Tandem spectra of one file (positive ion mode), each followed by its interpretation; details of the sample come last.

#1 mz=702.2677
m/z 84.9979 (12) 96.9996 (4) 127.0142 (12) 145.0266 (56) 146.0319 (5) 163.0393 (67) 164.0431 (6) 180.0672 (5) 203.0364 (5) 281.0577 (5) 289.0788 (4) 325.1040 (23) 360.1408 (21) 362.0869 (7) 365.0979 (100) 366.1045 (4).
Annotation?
Formula: undetermined. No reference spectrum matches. Observed at 17 s.

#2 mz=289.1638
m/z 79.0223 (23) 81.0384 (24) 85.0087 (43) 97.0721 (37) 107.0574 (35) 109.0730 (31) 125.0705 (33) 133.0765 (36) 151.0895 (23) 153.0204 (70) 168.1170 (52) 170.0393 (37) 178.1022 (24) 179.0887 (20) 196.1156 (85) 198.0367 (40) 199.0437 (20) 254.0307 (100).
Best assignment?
Fragments with one fitting formula: 133.0765 C8H9N2+, 125.0705 C6H9N2O+. Formula: undetermined. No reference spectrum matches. Observed at 174 s.

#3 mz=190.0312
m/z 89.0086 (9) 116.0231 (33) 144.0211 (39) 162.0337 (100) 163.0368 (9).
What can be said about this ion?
Reads as calcium adduct ion (CaC6H13NOCl+). Observed at 92 s.

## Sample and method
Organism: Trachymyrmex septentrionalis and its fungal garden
Acquired on: impact HD
Latitude and longitude as deposited: 34.93 N, 79.35 W
Material: fungus garden
Extract: dichloromethane:methanol 2:1
Dataset: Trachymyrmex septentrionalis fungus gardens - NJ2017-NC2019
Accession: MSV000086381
